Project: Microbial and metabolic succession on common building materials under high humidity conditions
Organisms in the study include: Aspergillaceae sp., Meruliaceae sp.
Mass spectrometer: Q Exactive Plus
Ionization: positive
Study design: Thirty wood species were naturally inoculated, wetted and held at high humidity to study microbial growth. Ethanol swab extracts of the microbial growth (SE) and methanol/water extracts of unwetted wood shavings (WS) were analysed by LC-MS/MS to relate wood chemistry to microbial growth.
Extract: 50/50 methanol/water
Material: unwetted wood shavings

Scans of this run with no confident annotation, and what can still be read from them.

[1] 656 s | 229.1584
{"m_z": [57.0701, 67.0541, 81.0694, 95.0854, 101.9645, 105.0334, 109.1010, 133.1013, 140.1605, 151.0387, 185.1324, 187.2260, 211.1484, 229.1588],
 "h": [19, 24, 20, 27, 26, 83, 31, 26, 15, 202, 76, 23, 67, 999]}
Tentative composition C16H21O+.
Fragment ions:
- 57.0701: C4H9+
- 67.0541: C5H7+
- 81.0694: C6H9+
- 95.0854: C7H11+
- 105.0334: C7H5O+
- 109.1010: C8H13+
- 133.1013: C10H13+ (loss of C6H8O)
- 185.1324: C14H17+ (loss of C2H4O)
- 211.1484: C16H19+ (loss of H2O)
- 229.1588: C16H21O+ (precursor)

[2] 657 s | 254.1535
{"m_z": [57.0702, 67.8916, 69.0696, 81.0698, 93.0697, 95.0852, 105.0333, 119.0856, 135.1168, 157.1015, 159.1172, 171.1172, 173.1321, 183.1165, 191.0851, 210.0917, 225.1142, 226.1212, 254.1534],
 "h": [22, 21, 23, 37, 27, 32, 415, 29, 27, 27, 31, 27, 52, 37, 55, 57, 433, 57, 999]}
[M+H]+ of C17H19NO; best candidate, uncertain: [4-(diethylamino)phenyl]-phenylmethanone, CCN(CC)c1ccc(C(=O)c2ccccc2)cc1. Likely class: Benzene and substituted derivatives.
Candidates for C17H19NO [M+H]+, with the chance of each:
- [4-(diethylamino)phenyl]-phenylmethanone, CCN(CC)c1ccc(C(=O)c2ccccc2)cc1 (0.56)
- not listed (0.44)
Fragment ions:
- 57.0702: C4H9+
- 69.0696: C5H9+
- 81.0698: C6H9+
- 93.0697: C7H9+
- 95.0852: C7H11+
- 105.0333: C7H5O+
- 119.0856: C9H11+
- 135.1168: C10H15+
- 157.1015: C12H13+ (loss of C5H7NO)
- 159.1172: C12H15+ (loss of C5H5NO)
- 171.1172: C13H15+ (loss of C4H5NO)
- 173.1321: C13H17+ (loss of C4H3NO)
- 183.1165: C14H15+ (loss of C3H5NO)
- 191.0851: C15H11+ (loss of C2H9NO)
- 210.0917: C14H12NO+ (loss of C3H8)
- 225.1142: C15H15NO+•
- 226.1212: C15H16NO+ (loss of C2H4)
- 254.1534: C17H20NO+ (precursor)

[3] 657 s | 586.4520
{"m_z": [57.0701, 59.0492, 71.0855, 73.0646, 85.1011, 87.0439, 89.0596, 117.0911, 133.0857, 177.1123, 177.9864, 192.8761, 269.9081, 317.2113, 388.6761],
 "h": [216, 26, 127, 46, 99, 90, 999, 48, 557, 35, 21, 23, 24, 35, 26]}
Tentatively CCCCCCCCCCCOCCOCCOCCOCCOCCOCCOCCOCCOCCO or a related isomer (C29H60O10, [M+NH4]+). Likely class: Organooxygen compounds.
Candidates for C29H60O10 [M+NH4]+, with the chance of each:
- CCCCCCCCCCCOCCOCCOCCOCCOCCOCCOCCOCCOCCO (0.53)
- not listed (0.47)
Fragment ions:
- 57.0701: C4H9+
- 71.0855: C5H11+
- 73.0646: C4H9O+
- 85.1011: C6H13+
- 87.0439: C4H7O2+
- 89.0596: C4H9O2+
- 117.0911: C6H13O2+
- 133.0857: C6H13O3+

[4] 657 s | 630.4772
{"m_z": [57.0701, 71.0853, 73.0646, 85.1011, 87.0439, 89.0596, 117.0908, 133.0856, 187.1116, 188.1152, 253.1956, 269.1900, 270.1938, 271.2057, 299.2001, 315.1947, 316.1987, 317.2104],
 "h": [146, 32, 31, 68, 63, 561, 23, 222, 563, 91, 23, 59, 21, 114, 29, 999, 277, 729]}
Ion C31H68NO11+, likely [M+NH4]+ of C31H64O11; structure open. Likely class: Organooxygen compounds. This scan alone may not settle the call.
Candidates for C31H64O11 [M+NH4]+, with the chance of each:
- CCCCCCCCCCCOCCOCCOCCOCCOCCOCCOCCOCCOCCOCCO (0.48)
- not listed (0.52)
Fragment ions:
- 57.0701: C4H9+
- 85.1011: C6H13+
- 87.0439: C4H7O2+
- 89.0596: C4H9O2+
- 133.0856: C6H13O3+
- 187.1116: C13H15O+
- 269.1900: C19H25O+
- 271.2057: C19H27O+
- 315.1947: C20H27O3+
- 317.2104: C20H29O3+

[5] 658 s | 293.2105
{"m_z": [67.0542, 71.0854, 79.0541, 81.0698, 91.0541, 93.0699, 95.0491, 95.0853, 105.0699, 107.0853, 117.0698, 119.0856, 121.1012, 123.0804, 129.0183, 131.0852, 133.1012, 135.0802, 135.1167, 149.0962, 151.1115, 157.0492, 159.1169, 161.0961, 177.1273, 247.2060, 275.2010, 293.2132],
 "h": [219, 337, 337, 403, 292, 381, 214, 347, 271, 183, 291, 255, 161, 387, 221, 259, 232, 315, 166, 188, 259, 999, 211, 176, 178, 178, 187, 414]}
Composition C18H29O3+; not identified further.
Fragment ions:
- 67.0542: C5H7+
- 71.0854: C5H11+
- 79.0541: C6H7+
- 81.0698: C6H9+
- 91.0541: C7H7+
- 93.0699: C7H9+
- 95.0491: C6H7O+
- 95.0853: C7H11+
- 105.0699: C8H9+
- 107.0853: C8H11+
- 117.0698: C9H9+
- 119.0856: C9H11+
- 121.1012: C9H13+
- 123.0804: C8H11O+
- 131.0852: C10H11+
- 133.1012: C10H13+
- 135.0802: C9H11O+
- 135.1167: C10H15+
- 149.0962: C10H13O+
- 151.1115: C10H15O+
- 159.1169: C12H15+
- 161.0961: C11H13O+
- 177.1273: C12H17O+
- 247.2060: C17H27O+ (loss of CH2O2)
- 275.2010: C18H27O2+ (loss of H2O)
- 293.2132: C18H29O3+ (precursor)

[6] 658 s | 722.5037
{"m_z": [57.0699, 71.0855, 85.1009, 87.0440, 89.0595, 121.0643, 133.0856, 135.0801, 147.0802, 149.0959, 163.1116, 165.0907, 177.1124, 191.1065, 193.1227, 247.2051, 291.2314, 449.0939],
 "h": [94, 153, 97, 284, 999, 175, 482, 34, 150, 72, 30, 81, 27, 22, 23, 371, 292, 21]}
Tentatively CCCCCCCCCc1ccc(OCCOCCOCCOCCOCCOCCOCCOCCOCCOCCOCCO)cc1 or a related isomer (C37H68O12, [M+NH4]+). Likely class: Phenol ethers.
Candidates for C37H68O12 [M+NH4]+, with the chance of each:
- CCCCCCCCCc1ccc(OCCOCCOCCOCCOCCOCCOCCOCCOCCOCCOCCO)cc1 (0.37)
- CCCCCCC(C)(C)c1ccc(OCCOCCOCCOCCOCCOCCOCCOCCOCCOCCOCCO)cc1 (0.11)
- CCC(C)CCC(CC)c1ccc(OCCOCCOCCOCCOCCOCCOCCOCCOCCOCCOCCO)cc1 (0.06)
- not listed (0.46)
Fragment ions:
- 57.0699: C4H9+
- 71.0855: C5H11+
- 85.1009: C6H13+
- 87.0440: C4H7O2+
- 89.0595: C4H9O2+
- 121.0643: C8H9O+
- 133.0856: C6H13O3+
- 147.0802: C10H11O+
- 149.0959: C10H13O+
- 165.0907: C10H13O2+
- 247.2051: C17H27O+
- 291.2314: C19H31O2+

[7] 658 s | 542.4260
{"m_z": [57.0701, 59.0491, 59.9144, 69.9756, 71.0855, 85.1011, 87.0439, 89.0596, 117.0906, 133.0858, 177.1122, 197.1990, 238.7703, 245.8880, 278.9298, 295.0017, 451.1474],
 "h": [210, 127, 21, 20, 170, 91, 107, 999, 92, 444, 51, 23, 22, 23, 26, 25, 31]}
Tentatively CCCCCCCCCCCOCCOCCOCCOCCOCCOCCOCCOCCO or a related isomer (C27H56O9, [M+NH4]+). Likely class: Organooxygen compounds.
Candidates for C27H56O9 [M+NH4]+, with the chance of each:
- CCCCCCCCCCCOCCOCCOCCOCCOCCOCCOCCOCCO (0.59)
- not listed (0.41)
Fragment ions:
- 57.0701: C4H9+
- 59.0491: C3H7O+
- 71.0855: C5H11+
- 85.1011: C6H13+
- 87.0439: C4H7O2+
- 89.0596: C4H9O2+
- 117.0906: C6H13O2+
- 133.0858: C6H13O3+
- 177.1122: C8H17O4+

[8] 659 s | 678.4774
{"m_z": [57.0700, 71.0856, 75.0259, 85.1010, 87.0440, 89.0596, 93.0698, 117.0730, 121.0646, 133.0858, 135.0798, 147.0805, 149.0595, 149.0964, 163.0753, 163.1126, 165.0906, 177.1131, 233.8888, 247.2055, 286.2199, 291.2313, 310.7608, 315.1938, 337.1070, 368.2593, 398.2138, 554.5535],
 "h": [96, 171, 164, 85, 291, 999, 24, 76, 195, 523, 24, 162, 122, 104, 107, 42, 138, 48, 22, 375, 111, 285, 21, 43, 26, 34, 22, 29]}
Tentatively CC(C)CCCCCCc1ccc(OCCOCCOCCOCCOCCOCCOCCOCCOCCOCCO)cc1 or a related isomer (C35H64O11, [M+NH4]+). Likely class: Phenol ethers.
Candidates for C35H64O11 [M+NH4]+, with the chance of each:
- CCCCCCCCCc1ccc(OCCOCCOCCOCCOCCOCCOCCOCCOCCOCCO)cc1 (0.29)
- CCCCCCC(C)(C)c1ccc(OCCOCCOCCOCCOCCOCCOCCOCCOCCOCCO)cc1 (0.14)
- CC(C)C(C)CC(C)(C)c1ccc(OCCOCCOCCOCCOCCOCCOCCOCCOCCOCCO)cc1 (0.06)
- CC(C)CCCCCCc1ccc(OCCOCCOCCOCCOCCOCCOCCOCCOCCOCCO)cc1 (0.03)
- not listed (0.48)
Fragment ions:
- 57.0700: C4H9+
- 71.0856: C5H11+
- 85.1010: C6H13+
- 87.0440: C4H7O2+
- 89.0596: C4H9O2+
- 121.0646: C8H9O+
- 133.0858: C6H13O3+
- 147.0805: C10H11O+
- 149.0595: C9H9O2+
- 149.0964: C10H13O+
- 163.0753: C10H11O2+
- 165.0906: C10H13O2+
- 247.2055: C17H27O+
- 291.2313: C19H31O2+
- 315.1938: C20H27O3+
